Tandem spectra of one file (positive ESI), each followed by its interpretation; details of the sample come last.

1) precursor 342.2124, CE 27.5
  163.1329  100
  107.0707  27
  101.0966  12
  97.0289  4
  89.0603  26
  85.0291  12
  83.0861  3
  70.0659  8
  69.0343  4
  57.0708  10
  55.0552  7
Likely CCCCOCCOCCOC1OC(CO)C(O)C(O)C1O or a close isomer (C14H28O8, [M+NH4]+). Likely class: Organooxygen compounds.
Chance of each structure for C14H28O8 [M+NH4]+: CCCCOCCOCCOC1OC(CO)C(O)C(O)C1O 0.73 | none of these 0.27
Annotated peaks: 163.1329 = C8H19O3+ | 107.0707 = C4H11O3+ | 101.0966 = C6H13O+ | 89.0603 = C4H9O2+ | 85.0291 = C4H5O2+ | 57.0708 = C4H9+ | 55.0552 = C4H7+

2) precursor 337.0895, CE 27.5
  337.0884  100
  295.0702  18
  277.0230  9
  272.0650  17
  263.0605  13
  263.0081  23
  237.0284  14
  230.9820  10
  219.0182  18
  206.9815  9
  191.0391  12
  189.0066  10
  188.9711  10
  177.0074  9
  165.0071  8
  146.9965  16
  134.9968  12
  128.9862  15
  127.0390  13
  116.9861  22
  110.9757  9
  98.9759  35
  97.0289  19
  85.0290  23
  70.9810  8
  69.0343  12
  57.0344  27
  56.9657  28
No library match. No confident formula. By mass alone: 127.0390 C6H7O3+, 97.0289 C5H5O2+, 85.0290 C4H5O2+.

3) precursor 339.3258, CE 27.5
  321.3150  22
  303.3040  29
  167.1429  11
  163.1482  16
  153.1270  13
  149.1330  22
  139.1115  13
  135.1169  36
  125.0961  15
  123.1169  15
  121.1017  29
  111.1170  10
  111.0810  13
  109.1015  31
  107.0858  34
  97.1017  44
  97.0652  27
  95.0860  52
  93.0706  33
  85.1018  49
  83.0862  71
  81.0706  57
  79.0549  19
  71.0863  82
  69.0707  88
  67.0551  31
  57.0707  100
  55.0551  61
Tentatively 8-hydroxydocosanoic acid, CCCCCCCCCCCCCCC(O)CCCCCCC(=O)O or a related isomer (C22H44O3, [M+H-H2O]+).
Annotated peaks: 321.3150 = C22H41O+ loss of H2O | 167.1429 = C11H19O+ | 163.1482 = C12H19+ | 153.1270 = C10H17O+ | 149.1330 = C11H17+ | 139.1115 = C9H15O+ | 135.1169 = C10H15+ | 125.0961 = C8H13O+ | 123.1169 = C9H15+ | 121.1017 = C9H13+ | 111.1170 = C8H15+ | 111.0810 = C7H11O+ | 109.1015 = C8H13+ | 107.0858 = C8H11+ | 97.1017 = C7H13+ | 97.0652 = C6H9O+ | 95.0860 = C7H11+ | 93.0706 = C7H9+ | 85.1018 = C6H13+ | 83.0862 = C6H11+ | 81.0706 = C6H9+ | 79.0549 = C6H7+ | 71.0863 = C5H11+ | 69.0707 = C5H9+ | 67.0551 = C5H7+ | 57.0707 = C4H9+ | 55.0551 = C4H7+

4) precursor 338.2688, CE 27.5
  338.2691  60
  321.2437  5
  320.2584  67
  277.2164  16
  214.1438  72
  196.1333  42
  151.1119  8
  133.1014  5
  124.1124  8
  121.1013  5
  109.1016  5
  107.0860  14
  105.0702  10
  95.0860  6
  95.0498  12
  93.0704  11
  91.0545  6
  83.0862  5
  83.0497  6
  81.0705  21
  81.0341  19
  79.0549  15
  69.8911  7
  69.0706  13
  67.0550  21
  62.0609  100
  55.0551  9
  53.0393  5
A weak lead: NAE 18:3;O, C20H35NO3, [M+H]+.
Annotated peaks: 338.2691 = C20H36NO3+ (precursor) | 321.2437 = C20H33O3+ loss of NH3 | 320.2584 = C20H34NO2+ loss of H2O | 277.2164 = C18H29O2+ loss of C2H7NO | 214.1438 = C11H20NO3+ | 196.1333 = C11H18NO2+ | 151.1119 = C10H15O+ | 133.1014 = C10H13+ | 124.1124 = C8H14N+ | 121.1013 = C9H13+ | 109.1016 = C8H13+ | 107.0860 = C8H11+ | 105.0702 = C8H9+ | 95.0860 = C7H11+ | 95.0498 = C6H7O+ | 93.0704 = C7H9+ | 91.0545 = C7H7+ | 83.0862 = C6H11+ | 83.0497 = C5H7O+ | 81.0705 = C6H9+ | 81.0341 = C5H5O+ | 79.0549 = C6H7+ | 69.0706 = C5H9+ | 67.0550 = C5H7+ | 62.0609 = C2H8NO+ | 55.0551 = C4H7+ | 53.0393 = C4H5+

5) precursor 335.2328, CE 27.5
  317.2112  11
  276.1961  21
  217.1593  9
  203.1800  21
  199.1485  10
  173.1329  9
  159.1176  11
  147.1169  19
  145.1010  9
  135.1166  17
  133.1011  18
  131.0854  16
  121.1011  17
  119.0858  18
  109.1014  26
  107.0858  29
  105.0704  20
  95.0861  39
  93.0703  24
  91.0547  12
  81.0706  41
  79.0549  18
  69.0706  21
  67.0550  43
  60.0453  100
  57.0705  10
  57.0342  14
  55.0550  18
Ion formula probably C19H31N2O3+.
Annotated peaks: 276.1961 = C17H26NO2+ loss of C2H5NO | 217.1593 = C15H21O+ | 203.1800 = C15H23+ | 199.1485 = C15H19+ | 173.1329 = C13H17+ | 159.1176 = C12H15+ | 147.1169 = C11H15+ | 145.1010 = C11H13+ | 135.1166 = C10H15+ | 133.1011 = C10H13+ | 131.0854 = C10H11+ | 121.1011 = C9H13+ | 119.0858 = C9H11+ | 109.1014 = C8H13+ | 107.0858 = C8H11+ | 105.0704 = C8H9+ | 95.0861 = C7H11+ | 93.0703 = C7H9+ | 91.0547 = C7H7+ | 81.0706 = C6H9+ | 79.0549 = C6H7+ | 69.0706 = C5H9+ | 67.0550 = C5H7+ | 60.0453 = C2H6NO+ | 57.0705 = C4H9+ | 57.0342 = C3H5O+ | 55.0550 = C4H7+

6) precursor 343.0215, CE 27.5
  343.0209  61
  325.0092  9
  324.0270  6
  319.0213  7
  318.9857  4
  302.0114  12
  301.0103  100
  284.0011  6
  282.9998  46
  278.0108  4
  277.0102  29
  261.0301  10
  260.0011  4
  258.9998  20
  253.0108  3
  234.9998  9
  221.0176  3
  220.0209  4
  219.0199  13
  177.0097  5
Reads as metal adduct ion.

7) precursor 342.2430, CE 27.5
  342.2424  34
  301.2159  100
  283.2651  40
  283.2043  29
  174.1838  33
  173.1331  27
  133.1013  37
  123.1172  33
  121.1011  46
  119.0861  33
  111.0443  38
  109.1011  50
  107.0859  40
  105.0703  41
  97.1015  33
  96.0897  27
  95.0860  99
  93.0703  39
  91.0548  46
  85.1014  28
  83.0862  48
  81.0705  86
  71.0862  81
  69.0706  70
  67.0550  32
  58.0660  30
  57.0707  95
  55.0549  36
Ion formula probably C22H32NO2+.
Annotated peaks: 342.2424 = C22H32NO2+ (precursor) | 301.2159 = C20H29O2+ loss of C2H3N | 173.1331 = C13H17+ | 133.1013 = C10H13+ | 123.1172 = C9H15+ | 121.1011 = C9H13+ | 119.0861 = C9H11+ | 111.0443 = C6H7O2+ | 109.1011 = C8H13+ | 107.0859 = C8H11+ | 105.0703 = C8H9+ | 97.1015 = C7H13+ | 95.0860 = C7H11+ | 93.0703 = C7H9+ | 91.0548 = C7H7+ | 85.1014 = C6H13+ | 83.0862 = C6H11+ | 81.0705 = C6H9+ | 71.0862 = C5H11+ | 69.0706 = C5H9+ | 67.0550 = C5H7+ | 58.0660 = C3H8N+ | 57.0707 = C4H9+ | 55.0549 = C4H7+

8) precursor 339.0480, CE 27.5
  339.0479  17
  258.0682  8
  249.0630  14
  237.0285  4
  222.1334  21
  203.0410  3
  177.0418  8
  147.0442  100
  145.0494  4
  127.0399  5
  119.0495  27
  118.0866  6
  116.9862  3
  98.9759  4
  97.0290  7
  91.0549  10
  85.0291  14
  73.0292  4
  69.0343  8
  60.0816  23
Ion formula probably C16H12NaO7+.
Annotated peaks: 339.0479 = C16H12NaO7+ (precursor) | 147.0442 = C9H7O2+ | 127.0399 = C6H7O3+ | 119.0495 = C8H7O+ | 97.0290 = C5H5O2+ | 91.0549 = C7H7+ | 85.0291 = C4H5O2+ | 69.0343 = C4H5O+

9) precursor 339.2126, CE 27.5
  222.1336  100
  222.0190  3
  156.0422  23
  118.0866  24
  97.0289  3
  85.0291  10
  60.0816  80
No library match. No confident formula. By mass alone: 118.0866 C5H12NO2+, 85.0291 C4H5O2+.

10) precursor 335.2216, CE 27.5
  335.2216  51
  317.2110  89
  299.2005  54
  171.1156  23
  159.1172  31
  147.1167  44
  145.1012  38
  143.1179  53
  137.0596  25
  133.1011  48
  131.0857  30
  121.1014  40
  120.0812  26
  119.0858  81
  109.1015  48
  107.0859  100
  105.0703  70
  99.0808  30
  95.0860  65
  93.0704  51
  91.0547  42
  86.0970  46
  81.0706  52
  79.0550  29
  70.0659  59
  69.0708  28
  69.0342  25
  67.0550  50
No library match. No confident formula. Losses from the precursor: H2O to 317.2110, 2 H2O to 299.2005. By mass alone: 159.1172 C12H15+, 147.1167 C11H15+, 145.1012 C11H13+, 143.1179 C7H15N2O+, 133.1011 C10H13+, 131.0857 C10H11+, 121.1014 C9H13+, 120.0812 C8H10N+, 119.0858 C9H11+, 109.1015 C8H13+, 107.0859 C8H11+, 105.0703 C8H9+, 99.0808 C6H11O+, 95.0860 C7H11+, 93.0704 C7H9+, 91.0547 C7H7+, 86.0970 C5H12N+, 81.0706 C6H9+, 79.0550 C6H7+, 70.0659 C4H8N+, 69.0342 C4H5O+.

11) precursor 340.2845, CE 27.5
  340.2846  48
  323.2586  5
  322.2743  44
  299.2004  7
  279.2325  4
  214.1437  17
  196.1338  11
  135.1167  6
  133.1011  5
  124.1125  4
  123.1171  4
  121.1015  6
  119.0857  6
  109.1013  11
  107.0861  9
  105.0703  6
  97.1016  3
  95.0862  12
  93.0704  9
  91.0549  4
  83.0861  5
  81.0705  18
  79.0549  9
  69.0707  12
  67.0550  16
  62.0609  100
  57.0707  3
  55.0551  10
Ion C20H38NO3+, likely [M+H]+ of C20H37NO3; structure open.
Annotated peaks: 340.2846 = C20H38NO3+ (precursor) | 323.2586 = C20H35O3+ loss of NH3 | 322.2743 = C20H36NO2+ loss of H2O | 214.1437 = C11H20NO3+ | 196.1338 = C11H18NO2+ | 135.1167 = C10H15+ | 133.1011 = C10H13+ | 121.1015 = C9H13+ | 119.0857 = C9H11+ | 109.1013 = C8H13+ | 107.0861 = C8H11+ | 105.0703 = C8H9+ | 95.0862 = C7H11+ | 93.0704 = C7H9+ | 91.0549 = C7H7+ | 83.0861 = C6H11+ | 81.0705 = C6H9+ | 79.0549 = C6H7+ | 69.0707 = C5H9+ | 67.0550 = C5H7+ | 62.0609 = C2H8NO+ | 55.0551 = C4H7+

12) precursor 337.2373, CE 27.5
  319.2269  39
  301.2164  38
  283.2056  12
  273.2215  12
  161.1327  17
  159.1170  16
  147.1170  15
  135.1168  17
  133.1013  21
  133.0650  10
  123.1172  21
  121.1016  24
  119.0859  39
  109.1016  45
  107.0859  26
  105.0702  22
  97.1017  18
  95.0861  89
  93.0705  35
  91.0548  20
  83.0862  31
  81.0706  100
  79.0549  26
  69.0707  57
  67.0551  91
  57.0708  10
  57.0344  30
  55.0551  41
Ion C20H33O4+, likely [M+H]+ of C20H32O4; structure open.
Annotated peaks: 319.2269 = C20H31O3+ loss of H2O | 301.2164 = C20H29O2+ loss of 2 H2O | 283.2056 = C20H27O+ loss of 3 H2O | 273.2215 = C19H29O+ loss of CH2O2 + H2O | 161.1327 = C12H17+ | 159.1170 = C12H15+ | 147.1170 = C11H15+ | 135.1168 = C10H15+ | 133.1013 = C10H13+ | 133.0650 = C9H9O+ | 123.1172 = C9H15+ | 121.1016 = C9H13+ | 119.0859 = C9H11+ | 109.1016 = C8H13+ | 107.0859 = C8H11+ | 105.0702 = C8H9+ | 97.1017 = C7H13+ | 95.0861 = C7H11+ | 93.0705 = C7H9+ | 91.0548 = C7H7+ | 83.0862 = C6H11+ | 81.0706 = C6H9+ | 79.0549 = C6H7+ | 69.0707 = C5H9+ | 67.0551 = C5H7+ | 57.0708 = C4H9+ | 57.0344 = C3H5O+ | 55.0551 = C4H7+

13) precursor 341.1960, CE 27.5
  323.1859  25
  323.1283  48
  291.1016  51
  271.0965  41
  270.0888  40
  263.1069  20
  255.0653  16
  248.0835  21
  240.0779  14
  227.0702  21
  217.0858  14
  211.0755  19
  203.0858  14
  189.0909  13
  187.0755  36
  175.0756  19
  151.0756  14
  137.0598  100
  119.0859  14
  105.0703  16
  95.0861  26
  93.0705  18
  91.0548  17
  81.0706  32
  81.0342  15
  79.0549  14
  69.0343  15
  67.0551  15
Ion formula C18H29O6+; adduct and structure open.

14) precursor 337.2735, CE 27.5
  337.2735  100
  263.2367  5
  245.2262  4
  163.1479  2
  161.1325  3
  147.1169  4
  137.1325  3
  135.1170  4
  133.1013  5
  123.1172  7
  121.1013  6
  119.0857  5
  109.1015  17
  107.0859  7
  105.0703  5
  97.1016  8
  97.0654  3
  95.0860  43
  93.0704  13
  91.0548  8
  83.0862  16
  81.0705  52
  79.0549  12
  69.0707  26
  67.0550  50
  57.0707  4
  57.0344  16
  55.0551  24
Probably MG 18:2, C21H38O4, as [M+H-H2O]+.
Annotated peaks: 337.2735 = C21H37O3+ (precursor) | 263.2367 = C18H31O+ loss of C3H6O2 | 245.2262 = C18H29+ loss of C3H8O3 | 163.1479 = C12H19+ | 161.1325 = C12H17+ | 147.1169 = C11H15+ | 137.1325 = C10H17+ | 135.1170 = C10H15+ | 133.1013 = C10H13+ | 123.1172 = C9H15+ | 121.1013 = C9H13+ | 119.0857 = C9H11+ | 109.1015 = C8H13+ | 107.0859 = C8H11+ | 105.0703 = C8H9+ | 97.1016 = C7H13+ | 97.0654 = C6H9O+ | 95.0860 = C7H11+ | 93.0704 = C7H9+ | 91.0548 = C7H7+ | 83.0862 = C6H11+ | 81.0705 = C6H9+ | 79.0549 = C6H7+ | 69.0707 = C5H9+ | 67.0550 = C5H7+ | 57.0707 = C4H9+ | 57.0344 = C3H5O+ | 55.0551 = C4H7+

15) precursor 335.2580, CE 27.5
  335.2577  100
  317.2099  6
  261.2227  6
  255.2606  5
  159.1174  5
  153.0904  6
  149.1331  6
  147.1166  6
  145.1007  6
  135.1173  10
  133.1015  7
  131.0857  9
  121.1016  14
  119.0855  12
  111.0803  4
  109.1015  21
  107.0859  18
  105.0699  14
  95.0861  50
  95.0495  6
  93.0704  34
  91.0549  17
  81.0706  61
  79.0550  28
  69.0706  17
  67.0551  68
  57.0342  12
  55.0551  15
A weak lead: MG 18:3, C21H36O4, [M+H-H2O]+.
Annotated peaks: 335.2577 = C21H35O3+ (precursor) | 261.2227 = C18H29O+ loss of C3H6O2 | 159.1174 = C12H15+ | 149.1331 = C11H17+ | 147.1166 = C11H15+ | 145.1007 = C11H13+ | 135.1173 = C10H15+ | 133.1015 = C10H13+ | 131.0857 = C10H11+ | 121.1016 = C9H13+ | 119.0855 = C9H11+ | 111.0803 = C7H11O+ | 109.1015 = C8H13+ | 107.0859 = C8H11+ | 105.0699 = C8H9+ | 95.0861 = C7H11+ | 95.0495 = C6H7O+ | 93.0704 = C7H9+ | 91.0549 = C7H7+ | 81.0706 = C6H9+ | 79.0550 = C6H7+ | 69.0706 = C5H9+ | 67.0551 = C5H7+ | 57.0342 = C3H5O+ | 55.0551 = C4H7+

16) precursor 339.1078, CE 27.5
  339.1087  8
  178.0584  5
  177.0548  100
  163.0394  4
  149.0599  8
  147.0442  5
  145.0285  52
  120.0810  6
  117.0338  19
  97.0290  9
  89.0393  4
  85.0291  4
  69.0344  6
Tentatively HY-N2723, COc1cc(C=CC(=O)OCC2OC(O)C(O)C(O)C2O)ccc1O or a related isomer (C16H20O9, [M+H-H2O]+).
Chance of each structure for C16H20O9 [M+H-H2O]+: HY-N2723, COc1cc(C=CC(=O)OCC2OC(O)C(O)C(O)C2O)ccc1O 0.19 | Feruloyl Hexoside, COc1cc(C=CC(=O)OC2OC(CO)C(O)C(O)C2O)ccc1O 0.14 | none of these 0.67
Annotated peaks: 339.1087 = C16H19O8+ (precursor) | 177.0548 = C10H9O3+ | 163.0394 = C9H7O3+ | 149.0599 = C9H9O2+ | 147.0442 = C9H7O2+ | 145.0285 = C9H5O2+ | 117.0338 = C8H5O+ | 97.0290 = C5H5O2+ | 89.0393 = C7H5+ | 69.0344 = C4H5O+

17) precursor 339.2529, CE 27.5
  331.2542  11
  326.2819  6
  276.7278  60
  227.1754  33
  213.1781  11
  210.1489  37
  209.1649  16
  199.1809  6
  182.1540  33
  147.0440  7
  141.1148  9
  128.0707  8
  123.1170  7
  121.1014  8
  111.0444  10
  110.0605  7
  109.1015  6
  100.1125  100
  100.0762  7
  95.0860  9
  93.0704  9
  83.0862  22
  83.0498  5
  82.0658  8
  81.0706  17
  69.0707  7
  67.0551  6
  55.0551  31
Ion formula probably C20H35O4+. Some main peaks are unassigned, so the spectrum may be mixed.

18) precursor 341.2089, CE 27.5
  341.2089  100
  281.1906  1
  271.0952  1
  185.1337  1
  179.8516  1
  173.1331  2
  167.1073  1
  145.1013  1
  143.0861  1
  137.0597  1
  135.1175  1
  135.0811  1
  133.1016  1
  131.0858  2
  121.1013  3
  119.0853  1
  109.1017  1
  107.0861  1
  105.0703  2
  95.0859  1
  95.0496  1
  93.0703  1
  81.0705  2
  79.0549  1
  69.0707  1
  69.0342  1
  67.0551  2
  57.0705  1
Ion formula probably C20H30NaO3+.
Annotated peaks: 341.2089 = C20H30NaO3+ (precursor) | 281.1906 = C20H25O+ loss of H5NaO2 | 185.1337 = C14H17+ | 173.1331 = C13H17+ | 167.1073 = C10H15O2+ | 145.1013 = C11H13+ | 143.0861 = C11H11+ | 137.0597 = C8H9O2+ | 135.1175 = C10H15+ | 135.0811 = C9H11O+ | 133.1016 = C10H13+ | 131.0858 = C10H11+ | 121.1013 = C9H13+ | 119.0853 = C9H11+ | 109.1017 = C8H13+ | 107.0861 = C8H11+ | 105.0703 = C8H9+ | 95.0859 = C7H11+ | 95.0496 = C6H7O+ | 93.0703 = C7H9+ | 81.0705 = C6H9+ | 79.0549 = C6H7+ | 69.0707 = C5H9+ | 69.0342 = C4H5O+ | 67.0551 = C5H7+ | 57.0705 = C4H9+

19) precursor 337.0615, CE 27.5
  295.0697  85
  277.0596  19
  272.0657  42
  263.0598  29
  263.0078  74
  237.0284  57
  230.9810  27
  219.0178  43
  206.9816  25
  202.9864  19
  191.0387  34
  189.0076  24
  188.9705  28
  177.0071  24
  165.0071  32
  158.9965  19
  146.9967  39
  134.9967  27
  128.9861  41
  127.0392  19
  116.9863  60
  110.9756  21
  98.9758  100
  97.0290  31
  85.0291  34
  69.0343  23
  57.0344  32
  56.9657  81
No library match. No confident formula. By mass alone: 127.0392 C6H7O3+, 97.0290 C5H5O2+, 85.0291 C4H5O2+.

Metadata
Organism listed for the study: Solidago canadensis
MS platform: Q Exactive
Title: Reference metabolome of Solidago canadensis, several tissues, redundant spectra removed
